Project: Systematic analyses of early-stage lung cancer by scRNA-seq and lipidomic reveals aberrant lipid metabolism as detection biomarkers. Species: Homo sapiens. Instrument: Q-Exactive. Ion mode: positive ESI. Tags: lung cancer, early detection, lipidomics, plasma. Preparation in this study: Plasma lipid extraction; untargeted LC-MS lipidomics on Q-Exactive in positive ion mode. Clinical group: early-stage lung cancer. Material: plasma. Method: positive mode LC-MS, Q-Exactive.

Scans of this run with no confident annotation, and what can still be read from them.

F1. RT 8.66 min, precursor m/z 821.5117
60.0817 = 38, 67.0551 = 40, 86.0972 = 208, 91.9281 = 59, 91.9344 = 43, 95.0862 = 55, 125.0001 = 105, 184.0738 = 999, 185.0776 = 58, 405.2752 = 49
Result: Fragments with one fitting formula: 95.0862 C7H11+, 86.0972 C5H12N+. No formula scored well. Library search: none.

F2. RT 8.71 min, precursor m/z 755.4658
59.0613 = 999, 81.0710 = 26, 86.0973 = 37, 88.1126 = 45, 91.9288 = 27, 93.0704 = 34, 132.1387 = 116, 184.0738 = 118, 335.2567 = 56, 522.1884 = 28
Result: Fragments with one fitting formula: 132.1387 C7H18NO+, 59.0613 C2H7N2+. No formula scored well. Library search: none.

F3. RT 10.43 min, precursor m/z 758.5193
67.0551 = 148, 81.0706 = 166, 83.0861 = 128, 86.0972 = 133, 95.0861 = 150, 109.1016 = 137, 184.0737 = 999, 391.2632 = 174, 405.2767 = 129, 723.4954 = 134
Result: Fragments with one fitting formula: 109.1016 C8H13+, 95.0861 C7H11+, 86.0972 C5H12N+, 83.0861 C6H11+, 81.0706 C6H9+, 67.0551 C5H7+. No formula scored well. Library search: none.

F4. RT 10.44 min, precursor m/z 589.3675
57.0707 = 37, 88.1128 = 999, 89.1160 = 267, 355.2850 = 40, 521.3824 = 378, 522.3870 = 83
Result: Fragments with one fitting formula: 88.1128 C5H14N+. Candidate ion formulas, none certain: C33H53N2O5S+ (score 0.08, explains 69%). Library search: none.

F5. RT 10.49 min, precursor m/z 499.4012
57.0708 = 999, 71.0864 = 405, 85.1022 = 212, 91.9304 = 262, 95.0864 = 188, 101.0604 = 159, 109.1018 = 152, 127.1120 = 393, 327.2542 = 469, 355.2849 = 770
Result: C29H55O6+; most likely C29H54O6 as [M+H]+. No structure assigned. Confidence 0.98.
Annotated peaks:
57.0708 C4H9+
71.0864 C5H11+
85.1022 C6H13+
95.0864 C7H11+
101.0604 C5H9O2+
109.1018 C8H13+
127.1120 C8H15O+
327.2542 C19H35O4+
355.2849 C21H39O4+

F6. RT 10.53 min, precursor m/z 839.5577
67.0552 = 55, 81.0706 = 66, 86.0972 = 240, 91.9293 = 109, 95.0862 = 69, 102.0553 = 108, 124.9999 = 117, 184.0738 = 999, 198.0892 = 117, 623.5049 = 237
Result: Fragments with one fitting formula: 102.0553 C4H8NO2+, 95.0862 C7H11+, 86.0972 C5H12N+, 81.0706 C6H9+, 67.0552 C5H7+. No formula scored well. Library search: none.

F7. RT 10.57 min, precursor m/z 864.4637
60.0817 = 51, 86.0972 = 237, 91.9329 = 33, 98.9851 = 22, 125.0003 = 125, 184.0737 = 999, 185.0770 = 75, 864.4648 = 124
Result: Fragments with one fitting formula: 86.0972 C5H12N+, 60.0817 C3H10N+. No formula scored well. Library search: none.

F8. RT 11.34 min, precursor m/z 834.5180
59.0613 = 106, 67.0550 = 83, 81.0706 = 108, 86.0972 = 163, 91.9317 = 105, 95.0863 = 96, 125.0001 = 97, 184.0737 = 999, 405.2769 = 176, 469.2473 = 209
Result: Fragments with one fitting formula: 95.0863 C7H11+, 86.0972 C5H12N+, 81.0706 C6H9+, 67.0550 C5H7+, 59.0613 C2H7N2+. No formula scored well. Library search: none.
